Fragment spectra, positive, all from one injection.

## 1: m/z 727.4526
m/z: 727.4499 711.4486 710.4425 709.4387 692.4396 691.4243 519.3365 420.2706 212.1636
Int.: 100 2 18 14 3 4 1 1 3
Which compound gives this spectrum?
C41H63N2O9+; most likely C41H62N2O9 as [M+H]+. No structure assigned. Retention time: 464 s.

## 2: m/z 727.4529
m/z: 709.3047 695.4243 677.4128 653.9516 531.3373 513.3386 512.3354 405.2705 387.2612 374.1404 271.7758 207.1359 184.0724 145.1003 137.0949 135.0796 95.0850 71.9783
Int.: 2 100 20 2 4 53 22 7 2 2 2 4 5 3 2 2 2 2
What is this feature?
Mass differences fit CH4O to 695.4243. Ranked ion formulas (unconfirmed): C41H63N2O9+, score 0.19. Retention time: 516 s.

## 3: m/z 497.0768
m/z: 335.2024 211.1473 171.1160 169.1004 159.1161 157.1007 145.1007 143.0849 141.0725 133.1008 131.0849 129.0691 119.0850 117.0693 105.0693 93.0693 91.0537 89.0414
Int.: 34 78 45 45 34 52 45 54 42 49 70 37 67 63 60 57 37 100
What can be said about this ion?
By mass alone: 171.1160 C13H15+, 169.1004 C13H13+, 159.1161 C12H15+, 157.1007 C12H13+, 145.1007 C11H13+, 143.0849 C11H11+, 133.1008 C10H13+, 131.0849 C10H11+, 129.0691 C10H9+, 119.0850 C9H11+, 117.0693 C9H9+, 105.0693 C8H9+, 93.0693 C7H9+, 91.0537 C7H7+. Retention time: 425 s.

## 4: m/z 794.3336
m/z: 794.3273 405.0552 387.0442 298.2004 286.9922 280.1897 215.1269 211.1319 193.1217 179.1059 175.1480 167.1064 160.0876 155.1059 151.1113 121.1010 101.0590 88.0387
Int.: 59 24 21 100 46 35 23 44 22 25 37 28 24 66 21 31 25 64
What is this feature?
By mass alone: 167.1064 C10H15O2+, 155.1059 C9H15O2+, 151.1113 C10H15O+, 121.1010 C9H13+, 101.0590 C5H9O2+, 88.0387 C3H6NO2+. Retention time: 478 s.

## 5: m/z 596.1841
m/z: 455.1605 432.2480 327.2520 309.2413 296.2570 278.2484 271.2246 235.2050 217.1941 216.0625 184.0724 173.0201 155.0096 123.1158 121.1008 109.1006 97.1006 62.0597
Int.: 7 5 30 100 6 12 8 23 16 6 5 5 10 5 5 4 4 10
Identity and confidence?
By mass alone: 121.1008 C9H13+, 62.0597 C2H8NO+. Retention time: 481 s.

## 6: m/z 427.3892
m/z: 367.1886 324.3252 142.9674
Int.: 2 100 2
ann: - [C21H42NO+] -
Which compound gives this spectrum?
C25H51N2O3+; most likely C25H50N2O3 as [M+H]+. No structure assigned. (p = 0.85). Retention time: 586 s.
Possible structures for C25H50N2O3 [M+H]+ (probability): 0.37 carboxymethyl-dimethyl-[3-(octadecanoylamino)propyl]azanium, CCCCCCCCCCCCCCCCCC(=O)NCCC[N+](C)(C)CC(=O)[O-] | 0.06 CC(C)CCCCCCCCCCCCCCC(=O)NCCC[N+](C)(C)CC(=O)[O-] | 0.57 something else

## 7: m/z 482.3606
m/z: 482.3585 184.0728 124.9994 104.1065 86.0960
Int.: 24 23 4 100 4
ann: [C24H53NO6P+ precursor] [C5H15NO4P+] - [C5H14NO+] [C5H12N+]
What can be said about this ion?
Probably LPC O-16:0, C24H52NO6P, as [M+H]+. (p = 0.84). Retention time: 571 s.

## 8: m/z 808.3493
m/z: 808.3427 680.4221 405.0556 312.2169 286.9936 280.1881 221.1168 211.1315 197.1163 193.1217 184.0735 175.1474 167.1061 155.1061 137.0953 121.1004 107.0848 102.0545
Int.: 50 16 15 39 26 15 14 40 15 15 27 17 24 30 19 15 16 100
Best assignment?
By mass alone: 167.1061 C10H15O2+, 155.1061 C9H15O2+, 137.0953 C9H13O+, 121.1004 C9H13+, 107.0848 C8H11+, 102.0545 C4H8NO2+. Retention time: 501 s.

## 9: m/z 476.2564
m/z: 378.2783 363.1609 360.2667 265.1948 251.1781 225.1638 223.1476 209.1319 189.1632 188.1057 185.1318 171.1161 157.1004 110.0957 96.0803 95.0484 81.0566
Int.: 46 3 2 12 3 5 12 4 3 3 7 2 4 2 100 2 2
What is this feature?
Mass differences fit H3PO4 to 378.2783. By mass alone: 96.0803 C6H10N+. Retention time: 505 s.

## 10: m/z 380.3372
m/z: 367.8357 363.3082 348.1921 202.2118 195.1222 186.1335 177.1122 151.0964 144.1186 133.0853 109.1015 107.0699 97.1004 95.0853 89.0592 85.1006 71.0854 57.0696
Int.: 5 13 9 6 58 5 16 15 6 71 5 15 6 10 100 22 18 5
ann: - [C20H43O5+] - - [C8H19O5+] - - [C6H15O4+] - - [C8H13+] [C4H11O3+] [C7H13+] [C7H11+] - [C6H13+] [C5H11+] [C4H9+]
Identity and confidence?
[M+NH4]+ of C20H42O5; a weak lead is 3,6,9,12-Tetraoxatetracosan-1-ol, CCCCCCCCCCCCOCCOCCOCCOCCO or something close to it. Likely class: Organooxygen compounds. (p = 0.69). Retention time: 636 s.
Possible structures for C20H42O5 [M+NH4]+ (probability): 0.69 3,6,9,12-Tetraoxatetracosan-1-ol, CCCCCCCCCCCCOCCOCCOCCOCCO | 0.05 2-[2-[2-[2-(5-methylundecoxy)ethoxy]ethoxy]ethoxy]ethanol, CCCCCCC(C)CCCCOCCOCCOCCOCCO | 0.26 something else

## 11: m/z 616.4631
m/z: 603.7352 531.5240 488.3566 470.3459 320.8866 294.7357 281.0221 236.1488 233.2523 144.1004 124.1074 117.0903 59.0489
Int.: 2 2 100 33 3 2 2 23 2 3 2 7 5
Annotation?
The ion is C30H66NO11+. A better scan would help confirm this. Retention time: 499 s.

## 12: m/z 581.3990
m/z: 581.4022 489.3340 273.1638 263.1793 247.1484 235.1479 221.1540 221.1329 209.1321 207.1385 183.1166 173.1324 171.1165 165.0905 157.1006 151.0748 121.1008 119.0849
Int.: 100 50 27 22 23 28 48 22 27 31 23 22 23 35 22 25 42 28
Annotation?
By mass alone: 171.1165 C13H15+, 165.0905 C10H13O2+, 157.1006 C12H13+, 151.0748 C9H11O2+, 121.1008 C9H13+, 119.0849 C9H11+. Retention time: 556 s.

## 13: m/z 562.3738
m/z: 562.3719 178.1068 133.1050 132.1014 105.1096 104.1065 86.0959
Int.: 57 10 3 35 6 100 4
ann: [C32H52NO7+ precursor] [C7H16NO4+] - [C6H14NO2+] - [C5H14NO+] -
Annotation?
[M+H]+ of C32H51NO7; a weak lead is LDGCC 22:6, CCC=CCC=CCC=CCC=CCC=CCC=CCCC(=O)OCC(O)COC(OCC[N+](C)(C)C)C(=O)[O-] or something close to it. (p = 0.66). Retention time: 532 s.
Possible structures for C32H51NO7 [M+H]+ (probability): 0.66 LDGCC 22:6, CCC=CCC=CCC=CCC=CCC=CCC=CCCC(=O)OCC(O)COC(OCC[N+](C)(C)C)C(=O)[O-] | 0.03 CCC=CCC=CCC=CCC=CCC=CCC=CCCC(=O)OC(CO)COC(OCC[N+](C)(C)C)C(=O)[O-] (in silico) | 0.31 something else

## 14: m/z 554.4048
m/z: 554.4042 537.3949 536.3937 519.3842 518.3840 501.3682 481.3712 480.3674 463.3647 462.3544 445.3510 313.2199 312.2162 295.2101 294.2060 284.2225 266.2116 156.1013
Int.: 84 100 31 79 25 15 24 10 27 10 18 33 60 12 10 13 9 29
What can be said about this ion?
C31H56NO7+; most likely C31H55NO7 as [M+H]+. No structure assigned. Retention time: 433 s.

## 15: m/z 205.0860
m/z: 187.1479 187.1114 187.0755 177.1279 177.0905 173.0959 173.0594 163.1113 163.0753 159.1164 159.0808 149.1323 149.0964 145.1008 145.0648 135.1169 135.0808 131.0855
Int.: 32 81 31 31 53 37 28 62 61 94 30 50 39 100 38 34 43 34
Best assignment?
The ion is C12H13O3+. Possibly formed in the source. Retention time: 583 s.

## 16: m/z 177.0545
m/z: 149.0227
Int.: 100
ann: [C8H5O3+]
Annotation?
[M+H-H2O]+ of C10H10O4; best candidate, uncertain: Monoethyl phthalate, CCOC(=O)c1ccccc1C(=O)O. (p = 0.63). Retention time: 466 s.
Possible structures for C10H10O4 [M+H-H2O]+ (probability): 0.63 Monoethyl phthalate, CCOC(=O)c1ccccc1C(=O)O | 0.37 something else

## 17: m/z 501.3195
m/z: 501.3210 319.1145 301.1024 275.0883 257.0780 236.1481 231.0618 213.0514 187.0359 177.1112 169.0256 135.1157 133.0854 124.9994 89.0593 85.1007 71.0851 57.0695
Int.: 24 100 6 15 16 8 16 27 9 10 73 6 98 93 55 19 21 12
ann: [C23H50O9P+ precursor] [C10H24O9P+] [C10H22O8P+] [C8H20O8P+] [C8H18O7P+] - [C6H16O7P+] [C6H14O6P+] [C4H12O6P+] [C8H17O4+] [C4H10O5P+] [C10H15+] [C6H13O3+] [C2H6O4P+] [C4H9O2+] [C6H13+] [C5H11+] [C4H9+]
Annotation?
[M+H]+ of C23H49O9P; a weak lead is CCCCCCCCCCCCCOCCOCCOCCOCCOCCOP(=O)(O)O or something close to it. (p = 0.50). Retention time: 582 s.
Possible structures for C23H49O9P [M+H]+ (probability): 0.21 CCCCCCCCCCCCCOCCOCCOCCOCCOCCOP(=O)(O)O | 0.79 something else

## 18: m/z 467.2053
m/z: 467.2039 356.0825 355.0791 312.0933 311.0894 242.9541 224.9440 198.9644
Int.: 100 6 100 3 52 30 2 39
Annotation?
Ranked ion formulas (unconfirmed): C19H35N2O9S+, score 0.53. If C19H35N2O9S+: main product ions: 355.0791 C11H19N2O9S+, 311.0894 C10H19N2O7S+, 242.9541 C3H3N2O9S+, 198.9644 C2H3N2O7S+. Retention time: 631 s.

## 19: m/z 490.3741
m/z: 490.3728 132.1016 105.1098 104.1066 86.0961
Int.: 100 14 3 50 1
ann: [C26H52NO7+ precursor] [C6H14NO2+] - [C5H14NO+] -
Identity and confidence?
[M+H]+ of C26H51NO7; probably LDGCC 16:0, CCCCCCCCCCCCCCCC(=O)OCC(O)COC(OCC[N+](C)(C)C)C(=O)[O-] or a near isomer. (p = 0.84). Retention time: 552 s.
Possible structures for C26H51NO7 [M+H]+ (probability): 0.84 LDGCC 16:0, CCCCCCCCCCCCCCCC(=O)OCC(O)COC(OCC[N+](C)(C)C)C(=O)[O-] | 0.16 something else

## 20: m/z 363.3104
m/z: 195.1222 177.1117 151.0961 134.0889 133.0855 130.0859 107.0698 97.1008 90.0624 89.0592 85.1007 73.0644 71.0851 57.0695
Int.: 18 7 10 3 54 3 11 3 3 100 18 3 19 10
ann: [C8H19O5+] - [C6H15O4+] - - - [C4H11O3+] - - - [C6H13+] - [C5H11+] [C4H9+]
Annotation?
[M+H]+ of C20H42O5; a weak lead is 3,6,9,12-Tetraoxatetracosan-1-ol, CCCCCCCCCCCCOCCOCCOCCOCCO or something close to it. Likely class: Organooxygen compounds. (p = 0.66). Retention time: 611 s.
Possible structures for C20H42O5 [M+H]+ (probability): 0.66 3,6,9,12-Tetraoxatetracosan-1-ol, CCCCCCCCCCCCOCCOCCOCCOCCO | 0.34 something else

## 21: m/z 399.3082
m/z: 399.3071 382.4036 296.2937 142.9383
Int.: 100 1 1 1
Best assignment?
The ion is C21H44NaO5+. Another ion of the same compound would help confirm this. Retention time: 616 s.

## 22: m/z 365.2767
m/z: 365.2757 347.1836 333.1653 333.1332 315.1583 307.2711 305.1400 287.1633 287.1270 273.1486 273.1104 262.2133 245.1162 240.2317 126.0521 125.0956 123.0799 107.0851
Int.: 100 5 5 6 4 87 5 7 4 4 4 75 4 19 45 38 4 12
ann: [C19H38N2NaO3+ precursor] - - - - [C17H36N2NaO+] - - - - - [C15H29NNaO+] - [C15H30NO+] [C4H9NNaO2+] [C8H13O+] [C8H11O+] [C8H11+]
Best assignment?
[M+Na]+ of C19H38N2O3; probably Lauramidopropyl betaine, CCCCCCCCCCCC(=O)NCCC[N+](C)(C)CC(=O)[O-] or a near isomer. (p = 0.75). Retention time: 449 s.
Possible structures for C19H38N2O3 [M+Na]+ (probability): 0.75 Lauramidopropyl betaine, CCCCCCCCCCCC(=O)NCCC[N+](C)(C)CC(=O)[O-] | 0.25 something else

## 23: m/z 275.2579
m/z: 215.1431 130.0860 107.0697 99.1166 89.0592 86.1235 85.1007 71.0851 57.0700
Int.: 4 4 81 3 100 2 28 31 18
ann: - - [C4H11O3+] - - - [C6H13+] [C5H11+] [C4H9+]
What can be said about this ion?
[M+H]+ of C16H34O3; probably 2-(2-dodecoxyethoxy)ethanol, CCCCCCCCCCCCOCCOCCO or a near isomer. (p = 0.70). Retention time: 612 s.
Possible structures for C16H34O3 [M+H]+ (probability): 0.70 2-(2-dodecoxyethoxy)ethanol, CCCCCCCCCCCCOCCOCCO | 0.30 something else

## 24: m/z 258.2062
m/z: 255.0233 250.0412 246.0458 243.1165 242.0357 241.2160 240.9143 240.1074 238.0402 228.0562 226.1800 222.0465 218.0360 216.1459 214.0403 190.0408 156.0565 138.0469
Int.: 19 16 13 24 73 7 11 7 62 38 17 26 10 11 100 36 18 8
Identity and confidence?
The ion is C14H28NO3+. A better scan would help confirm this. Retention time: 480 s.

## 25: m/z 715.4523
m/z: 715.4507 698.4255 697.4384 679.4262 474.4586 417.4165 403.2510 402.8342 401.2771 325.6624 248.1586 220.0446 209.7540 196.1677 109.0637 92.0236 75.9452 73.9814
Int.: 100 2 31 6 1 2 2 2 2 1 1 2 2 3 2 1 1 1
ann: [C40H63N2O9+ precursor] - [C40H61N2O8+] - - - - - [C24H37N2O3+] - - [C7H10NO7+] - - [C7H9O+] - - -
What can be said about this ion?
Tentative composition C40H63N2O9+. (p = 0.60). Retention time: 466 s.
Possible structures for C40H62N2O9 [M+H]+ (probability): 0.12 COCCCOC1CCC2(C)C(C1)C(=O)C=C1C2CCC2(C)C1(O)CCC21C#CCC2CC3C(CNCC(C)O)C(OC3C(O)N2)C(O)C1(C)O | 0.03 COCCCOC1C=CC2(C)C3CCC4(C)C(O)(CCC45C#CCC4CC6C(CNCC(C)O)C(OC6C(O)N4)C(O)C5(C)O)C3=CC(O)C2C1 (in silico) | 0.85 something else

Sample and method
Source given for the study: environmental samples
Instrument: LTQ Orbitrap Elite
Material: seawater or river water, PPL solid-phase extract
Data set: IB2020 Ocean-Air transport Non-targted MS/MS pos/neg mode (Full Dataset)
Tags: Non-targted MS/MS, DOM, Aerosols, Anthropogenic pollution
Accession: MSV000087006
